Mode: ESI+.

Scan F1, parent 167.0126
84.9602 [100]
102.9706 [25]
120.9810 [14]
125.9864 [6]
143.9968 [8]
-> Likely inorganic or metal-containing ion. Observed at 8.7 min.

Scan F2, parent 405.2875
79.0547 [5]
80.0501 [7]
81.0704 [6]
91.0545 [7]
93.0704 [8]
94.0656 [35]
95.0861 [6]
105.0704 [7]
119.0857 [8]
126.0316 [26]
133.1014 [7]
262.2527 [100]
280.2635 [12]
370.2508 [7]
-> Tentative composition C20H42N2O4P+. Observed at 8.7 min.
Chance of each structure for C20H41N2O4P [M+H]+: CCCCCCCCCC=CCCC=CC(O)C(N)COP(=O)(O)CCN (in silico): 0.13; something else: 0.87

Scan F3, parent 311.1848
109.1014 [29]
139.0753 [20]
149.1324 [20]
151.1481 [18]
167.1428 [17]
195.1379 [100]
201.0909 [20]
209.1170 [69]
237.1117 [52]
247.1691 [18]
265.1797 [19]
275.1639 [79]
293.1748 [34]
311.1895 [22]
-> Neutral losses: H2O to 293.1748, 2 H2O to 275.1639, CH2O2 to 265.1797, C6H10O5 to 149.1324. Fragments: 275.1639 C17H23O3+, 209.1170 C12H17O3+, 195.1379 C12H19O2+. Ion C17H27O5+, likely [M+H]+ of C17H26O5; structure open. Observed at 8.7 min.

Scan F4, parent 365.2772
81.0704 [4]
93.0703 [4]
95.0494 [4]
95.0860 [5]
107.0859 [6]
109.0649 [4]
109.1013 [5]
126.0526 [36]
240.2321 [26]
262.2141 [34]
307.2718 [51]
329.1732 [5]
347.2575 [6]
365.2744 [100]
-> By mass alone: 109.1013 C8H13+, 107.0859 C8H11+, 95.0860 C7H11+. Formula: undetermined. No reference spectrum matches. Observed at 8.7 min.

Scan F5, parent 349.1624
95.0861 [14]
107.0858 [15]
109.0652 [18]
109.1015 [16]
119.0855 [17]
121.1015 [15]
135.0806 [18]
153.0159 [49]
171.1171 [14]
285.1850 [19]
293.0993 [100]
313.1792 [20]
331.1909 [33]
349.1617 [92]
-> By mass alone: 135.0806 C9H11O+, 119.0855 C9H11+, 109.0652 C7H9O+. Formula: undetermined. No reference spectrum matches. Observed at 8.7 min.

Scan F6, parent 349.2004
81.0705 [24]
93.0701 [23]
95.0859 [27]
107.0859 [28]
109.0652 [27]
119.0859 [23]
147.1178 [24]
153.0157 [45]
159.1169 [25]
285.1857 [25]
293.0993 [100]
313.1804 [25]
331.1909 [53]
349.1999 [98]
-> Neutral losses: H2O to 331.1909, 2 H2O to 313.1804, CH2O2 + H2O to 285.1857. Fragments: 331.1909 C20H27O4+, 107.0859 C8H11+. Composition C20H29O5+; not identified further. Observed at 8.8 min.

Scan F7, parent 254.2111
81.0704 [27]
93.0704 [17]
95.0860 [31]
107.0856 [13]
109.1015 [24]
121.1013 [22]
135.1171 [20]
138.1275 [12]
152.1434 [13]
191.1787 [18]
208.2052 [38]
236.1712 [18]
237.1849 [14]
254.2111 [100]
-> Neutral losses: NH3 to 237.1849, CH2O2 to 208.2052. Assigned ions: 95.0860 C7H11+, 81.0704 C6H9+. Composition C15H28NO2+; not identified further. Observed at 8.8 min.

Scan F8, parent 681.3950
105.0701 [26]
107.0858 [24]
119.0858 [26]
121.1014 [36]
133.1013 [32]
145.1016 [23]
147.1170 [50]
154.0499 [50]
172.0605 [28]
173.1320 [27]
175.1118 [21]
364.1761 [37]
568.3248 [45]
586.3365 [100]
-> Assigned ions: 364.1761 C19H26NO6+, 154.0499 C7H8NO3+, 147.1170 C11H15+, 121.1014 C9H13+. Ion C35H57N2O11+, likely [M+NH4]+ of C35H53NO11; structure open. Observed at 8.8 min.

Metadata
Source given for the study: environmental samples
Instrument: Q Exactive
Preparation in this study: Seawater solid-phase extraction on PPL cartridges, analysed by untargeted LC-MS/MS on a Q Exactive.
Extract: PPL solid-phase extraction
Material: coastal sea water DOM
Study: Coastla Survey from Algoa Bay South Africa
Tags: DOM, South Africa, Algoa Bay, Environmental Metabolomics, NTS
MassIVE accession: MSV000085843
